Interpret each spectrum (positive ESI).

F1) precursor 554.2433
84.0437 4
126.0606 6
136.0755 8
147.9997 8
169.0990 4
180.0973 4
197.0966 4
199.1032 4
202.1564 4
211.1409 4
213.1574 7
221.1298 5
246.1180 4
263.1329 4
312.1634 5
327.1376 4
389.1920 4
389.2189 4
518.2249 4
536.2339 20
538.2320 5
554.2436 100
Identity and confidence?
Mass differences fit H2O to 536.2339. Small ions: 136.0755 C8H10NO+, 84.0437 C4H6NO+. Formula: undetermined. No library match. It comes off at 4.5 min.

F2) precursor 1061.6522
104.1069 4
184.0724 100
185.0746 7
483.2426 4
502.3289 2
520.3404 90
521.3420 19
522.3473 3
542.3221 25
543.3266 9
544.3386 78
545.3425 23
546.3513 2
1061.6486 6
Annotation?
Best ion formula, uncertain: C52H100N2NaO14P2+. Much of the strong signal is not assigned to this ion. It comes off at 6.4 min.

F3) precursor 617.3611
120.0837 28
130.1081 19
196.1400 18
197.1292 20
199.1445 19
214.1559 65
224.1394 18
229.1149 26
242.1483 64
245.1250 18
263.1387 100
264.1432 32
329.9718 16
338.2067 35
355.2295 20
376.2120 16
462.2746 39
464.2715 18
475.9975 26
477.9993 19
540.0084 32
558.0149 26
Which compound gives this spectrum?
Likely formula C31H48N6O7 ([M+H]+, ion C31H49N6O7+). This scan alone may not settle the call. It comes off at 4.5 min.
Peaks:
- 196.1400 C5H18N5O3+
- 199.1445 C10H19N2O2+
- 224.1394 C11H18N3O2+
- 229.1149 C8H15N5O3+•
- 242.1483 C11H20N3O3+
- 263.1387 C14H19N2O3+
- 338.2067 C17H28N3O4+
- 355.2295 C12H31N6O6+
- 376.2120 C21H30NO5+
- 462.2746 C28H36N3O3+ loss of C3H13N3O4
- 464.2715 C24H38N3O6+ loss of C7H11N3O

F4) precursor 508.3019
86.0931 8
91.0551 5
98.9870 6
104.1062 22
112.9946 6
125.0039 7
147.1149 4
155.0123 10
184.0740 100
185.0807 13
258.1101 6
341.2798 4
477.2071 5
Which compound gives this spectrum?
Likely formula C24H46NO8P ([M+H]+, ion C24H47NO8P+). Class: Glycerophospholipids. It comes off at 7.1 min.
Peaks:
- 104.1062 C5H14NO+
- 184.0740 C12H10NO+
- 185.0807 C9H13O4+

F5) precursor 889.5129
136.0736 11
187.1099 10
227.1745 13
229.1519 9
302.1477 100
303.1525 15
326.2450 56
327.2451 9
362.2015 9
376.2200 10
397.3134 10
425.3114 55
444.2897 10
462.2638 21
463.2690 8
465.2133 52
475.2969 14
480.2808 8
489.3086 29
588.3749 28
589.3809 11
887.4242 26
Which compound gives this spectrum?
[M+H]+ of C47H68N8O9; a weak lead is CC(C)CC(N)C(=O)NC(CC(C)C)C(=O)NC(C(=O)NC(C(=O)NC(Cc1ccc(O)cc1)C(=O)N1CCCC1C(=O)NC(Cc1c[nH]c2ccccc12)C(=O)O)C(C)C)C(C)C or something close to it. Class: Polypeptides. It comes off at 4.7 min.
Possible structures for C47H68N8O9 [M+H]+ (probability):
- CC(C)CC(N)C(=O)NC(CC(C)C)C(=O)NC(C(=O)NC(C(=O)NC(Cc1ccc(O)cc1)C(=O)N1CCCC1C(=O)NC(Cc1c[nH]c2ccccc12)C(=O)O)C(C)C)C(C)C: 63%
- not listed: 37%
Peaks:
- 136.0736 C6H8N4+•
- 227.1745 C12H23N2O2+
- 302.1477 C16H20N3O3+
- 327.2451 C10H31N8O4+
- 362.2015 C14H28N5O6+

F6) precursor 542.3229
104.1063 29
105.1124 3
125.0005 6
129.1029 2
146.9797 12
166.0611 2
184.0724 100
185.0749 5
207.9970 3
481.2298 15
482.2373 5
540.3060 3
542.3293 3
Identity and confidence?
Probably LPC 20:5, C28H48NO7P, as [M+H]+. It comes off at 6.2 min.
Peaks:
- 104.1063 C5H14NO+
- 184.0724 C5H15NO4P+

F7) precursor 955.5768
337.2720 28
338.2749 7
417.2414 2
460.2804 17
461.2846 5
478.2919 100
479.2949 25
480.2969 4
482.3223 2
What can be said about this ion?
Best ion formula, uncertain: C46H89N2O14P2+. It comes off at 6.4 min.
Peaks:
- 337.2720 C21H37O3+

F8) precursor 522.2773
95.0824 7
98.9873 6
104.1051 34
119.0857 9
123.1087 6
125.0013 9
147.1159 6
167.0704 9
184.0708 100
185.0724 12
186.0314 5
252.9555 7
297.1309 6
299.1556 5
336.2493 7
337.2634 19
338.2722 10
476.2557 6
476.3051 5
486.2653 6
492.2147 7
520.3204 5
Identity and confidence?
Small ions: 147.1159 C11H15+, 119.0857 C9H11+. Formula: undetermined. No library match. It comes off at 6.3 min.

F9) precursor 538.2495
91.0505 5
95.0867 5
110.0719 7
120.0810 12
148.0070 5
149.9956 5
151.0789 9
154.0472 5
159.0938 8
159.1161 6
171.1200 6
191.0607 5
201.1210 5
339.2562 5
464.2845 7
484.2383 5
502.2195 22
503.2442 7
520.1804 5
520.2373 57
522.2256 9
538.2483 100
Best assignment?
Mass differences fit H2O to 520.2373. Small ions: 159.1161 C12H15+, 120.0810 C8H10N+. Formula: undetermined. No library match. It comes off at 5.0 min.

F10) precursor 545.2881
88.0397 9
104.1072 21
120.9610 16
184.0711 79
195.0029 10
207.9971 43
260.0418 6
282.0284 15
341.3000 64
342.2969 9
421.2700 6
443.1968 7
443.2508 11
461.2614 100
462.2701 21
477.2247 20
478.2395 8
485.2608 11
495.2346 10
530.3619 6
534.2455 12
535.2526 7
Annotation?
Mass differences fit C5H8 to 477.2247. Small ions: 104.1072 C5H14NO+, 88.0397 C3H6NO2+. Formula: undetermined. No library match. It comes off at 7.2 min.

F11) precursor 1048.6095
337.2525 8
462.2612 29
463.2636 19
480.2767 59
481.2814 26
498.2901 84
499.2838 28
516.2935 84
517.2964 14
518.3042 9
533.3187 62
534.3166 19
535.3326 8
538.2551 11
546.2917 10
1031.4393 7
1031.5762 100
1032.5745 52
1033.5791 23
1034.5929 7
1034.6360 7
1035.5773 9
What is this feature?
The ion is C52H94N3O14S2+. Another ion of the same compound would help confirm this. It comes off at 4.5 min.
Peaks:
- 1034.5929 C51H92N3O14S2+ loss of CH2

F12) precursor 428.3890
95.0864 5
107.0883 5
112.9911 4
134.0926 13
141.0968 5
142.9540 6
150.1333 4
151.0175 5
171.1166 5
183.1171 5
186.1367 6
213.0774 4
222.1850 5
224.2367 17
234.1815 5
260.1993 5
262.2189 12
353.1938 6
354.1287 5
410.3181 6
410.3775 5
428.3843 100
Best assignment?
Mass differences fit H2O to 410.3775. Small ions: 171.1166 C13H15+. Formula: undetermined. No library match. It comes off at 7.2 min.

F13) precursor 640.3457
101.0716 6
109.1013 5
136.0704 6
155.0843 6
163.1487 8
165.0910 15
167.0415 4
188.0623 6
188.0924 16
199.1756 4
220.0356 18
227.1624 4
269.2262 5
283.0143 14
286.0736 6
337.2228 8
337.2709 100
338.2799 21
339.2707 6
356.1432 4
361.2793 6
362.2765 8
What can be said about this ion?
Best ion formula, uncertain: C29H55NO12P+. Class: Glycerophospholipids. It comes off at 6.2 min.
Possible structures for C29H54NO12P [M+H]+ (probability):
- CCCCCC=CCC=CCCCCCCCC(=O)OCC(O)COP(=O)(O)OCCNCC1(O)OCC(O)C(O)C1O: 16%
- Hexosyl LPE 18:2, CCCCCC=CCC=CCCCCCCCC(=O)OC(CO)COP(=O)(O)OCCNC1OC(CO)C(O)C(O)C1O: 15%
- CCCCCC=CCC=CCCCCCCCC(=O)OC(CO)COP(=O)(O)OCCNCC1(O)OCC(O)C(O)C1O: 4%
- not listed: 65%
Peaks:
- 109.1013 C8H13+
- 155.0843 C12H11+
- 165.0910 C10H13O2+
- 220.0356 C7H11NO5P+
- 227.1624 C13H23O3+
- 269.2262 C20H29+
- 283.0143 C15H8O4P+
- 337.2709 C21H37O3+
- 338.2799 C17H41NO3P+

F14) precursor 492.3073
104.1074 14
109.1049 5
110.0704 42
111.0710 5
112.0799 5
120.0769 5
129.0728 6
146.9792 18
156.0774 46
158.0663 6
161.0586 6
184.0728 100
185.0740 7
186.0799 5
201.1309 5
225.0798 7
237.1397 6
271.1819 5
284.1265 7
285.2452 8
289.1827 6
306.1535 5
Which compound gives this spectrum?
A weak lead: LPC 16:2, C24H46NO7P, [M+H]+. This scan alone may not settle the call. It comes off at 6.0 min.
Peaks:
- 104.1074 C5H14NO+
- 156.0774 C4H15NO3P+
- 161.0586 C10H9O2+
- 184.0728 C5H15NO4P+
- 284.1265 C10H23NO6P+

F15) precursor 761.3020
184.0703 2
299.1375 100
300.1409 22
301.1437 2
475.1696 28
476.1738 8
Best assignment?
[M+H]+ of C39H44N4O12; a weak lead is Bilirubin glucuronide, C=CC1=C(C)C(=Cc2[nH]c(Cc3[nH]c(C=C4NC(=O)C(C)=C4C=C)c(C)c3CCC(=O)O)c(CCC(=O)OC3OC(C(=O)O)C(O)C(O)C3O)c2C)NC1=O or something close to it. Class: Tetrapyrroles and derivatives. It comes off at 5.7 min.
Possible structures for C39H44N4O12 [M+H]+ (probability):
- Bilirubin glucuronide, C=CC1=C(C)C(=Cc2[nH]c(Cc3[nH]c(C=C4NC(=O)C(C)=C4C=C)c(C)c3CCC(=O)O)c(CCC(=O)OC3OC(C(=O)O)C(O)C(O)C3O)c2C)NC1=O: 23%
- mono(glucosyluronic acid)bilirubin, C=CC1=C(C)C(=Cc2[nH]c(Cc3[nH]c(C=C4NC(=O)C(C)=C4C=C)c(C)c3CCC(=O)OC3OC(C(=O)O)C(O)C(O)C3O)c(CCC(=O)O)c2C)NC1=O: 21%
- C=CC1=C(C)C(=Cc2[nH]c(Cc3[nH]c(C=C4NC(=O)C(C)=C4C=C)c(C)c3CCC(=O)O)c(CCC(=O)OC3C(O)C(O)OC(C(=O)O)C3O)c2C)NC1=O: 3%
- C=CC1=C(C)C(=Cc2[nH]c(Cc3[nH]c(C=C4NC(=O)C(C)=C4C=C)c(C)c3CCC(=O)O)c(CCC(=O)OC3C(O)OC(C(=O)O)C(O)C3O)c2C)NC1=O: 3%
- not listed: 50%
Peaks:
- 299.1375 C17H19N2O3+
- 475.1696 C23H27N2O9+

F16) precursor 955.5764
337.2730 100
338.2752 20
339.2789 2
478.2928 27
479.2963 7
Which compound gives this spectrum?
Best ion formula, uncertain: C46H89N2O14P2+. It comes off at 6.3 min.
Peaks:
- 337.2730 C21H37O3+

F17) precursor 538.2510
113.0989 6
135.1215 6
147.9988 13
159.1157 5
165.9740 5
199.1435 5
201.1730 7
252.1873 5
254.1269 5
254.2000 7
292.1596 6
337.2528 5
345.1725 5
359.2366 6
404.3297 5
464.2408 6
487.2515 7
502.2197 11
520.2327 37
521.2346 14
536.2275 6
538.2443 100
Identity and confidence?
Small ions: 159.1157 C12H15+. Formula: undetermined. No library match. It comes off at 5.0 min.

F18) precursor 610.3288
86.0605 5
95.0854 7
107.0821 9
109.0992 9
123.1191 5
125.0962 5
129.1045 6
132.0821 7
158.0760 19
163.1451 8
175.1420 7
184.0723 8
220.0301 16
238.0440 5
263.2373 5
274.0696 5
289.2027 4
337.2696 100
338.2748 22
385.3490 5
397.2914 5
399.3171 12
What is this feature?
Small ions: 95.0854 C7H11+, 86.0605 C4H8NO+. Formula: undetermined. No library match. It comes off at 6.2 min.

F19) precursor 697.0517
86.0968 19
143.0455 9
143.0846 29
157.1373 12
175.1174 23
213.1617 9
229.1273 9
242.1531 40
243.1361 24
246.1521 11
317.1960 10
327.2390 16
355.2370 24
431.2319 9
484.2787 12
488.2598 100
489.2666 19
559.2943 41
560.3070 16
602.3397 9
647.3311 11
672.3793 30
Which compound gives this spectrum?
Small ions: 143.0846 C11H11+, 86.0968 C5H12N+. Formula: undetermined. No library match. It comes off at 6.8 min.

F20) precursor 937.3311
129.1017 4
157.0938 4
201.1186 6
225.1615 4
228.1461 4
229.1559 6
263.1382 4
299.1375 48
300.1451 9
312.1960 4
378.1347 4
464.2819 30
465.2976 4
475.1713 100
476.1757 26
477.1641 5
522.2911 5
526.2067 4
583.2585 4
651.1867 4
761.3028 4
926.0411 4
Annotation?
[M+H]+ of C45H52N4O18; a weak lead is Bilirubin diglucuronide, C=CC1=C(C)C(=Cc2[nH]c(Cc3[nH]c(C=C4NC(=O)C(C)=C4C=C)c(C)c3CCC(=O)OC3OC(C(=O)O)C(O)C(O)C3O)c(CCC(=O)OC3OC(C(=O)O)C(O)C(O)C3O)c2C)NC1=O or something close to it. Class: Tetrapyrroles and derivatives. It comes off at 5.0 min.
Possible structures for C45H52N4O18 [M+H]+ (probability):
- Bilirubin diglucuronide, C=CC1=C(C)C(=Cc2[nH]c(Cc3[nH]c(C=C4NC(=O)C(C)=C4C=C)c(C)c3CCC(=O)OC3OC(C(=O)O)C(O)C(O)C3O)c(CCC(=O)OC3OC(C(=O)O)C(O)C(O)C3O)c2C)NC1=O: 23%
- C=CC1=C(C)C(=Cc2[nH]c(Cc3[nH]c(C=C4NC(=O)C(C)=C4C=C)c(C)c3CCC(=O)OC3C(O)C(O)OC(C(=O)O)C3O)c(CCC(=O)OC3C(O)C(O)OC(C(=O)O)C3O)c2C)NC1=O: 6%
- not listed: 71%
Peaks:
- 129.1017 C6H13N2O+
- 299.1375 C17H19N2O3+

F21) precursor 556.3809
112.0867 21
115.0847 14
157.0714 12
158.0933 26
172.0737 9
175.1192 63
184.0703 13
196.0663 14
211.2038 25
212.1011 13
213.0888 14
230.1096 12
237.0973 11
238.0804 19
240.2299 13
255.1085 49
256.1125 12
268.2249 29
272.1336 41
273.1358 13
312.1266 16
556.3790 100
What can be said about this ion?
Formula: undetermined. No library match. It comes off at 5.8 min.

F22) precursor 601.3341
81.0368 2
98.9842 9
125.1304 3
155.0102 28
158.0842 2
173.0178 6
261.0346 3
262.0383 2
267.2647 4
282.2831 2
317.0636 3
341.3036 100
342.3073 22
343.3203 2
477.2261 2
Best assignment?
Probably LPI 18:0, C27H53O12P, as [M+H]+. It comes off at 7.0 min.
Peaks:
- 98.9842 H4O4P+
- 155.0102 C3H8O5P+
- 341.3036 C21H41O3+

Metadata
Organism: Mus musculus
Instrument: maXis
Preparation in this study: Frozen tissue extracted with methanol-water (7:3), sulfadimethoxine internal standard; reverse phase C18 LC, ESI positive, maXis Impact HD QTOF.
Treatment: vehicle gavage
Method: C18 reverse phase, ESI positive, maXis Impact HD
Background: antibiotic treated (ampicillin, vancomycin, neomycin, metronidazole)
Health: healthy
Extract: methanol-water (7:3)
Material: duodenum
Project: Antibiotic Mice All Tissue
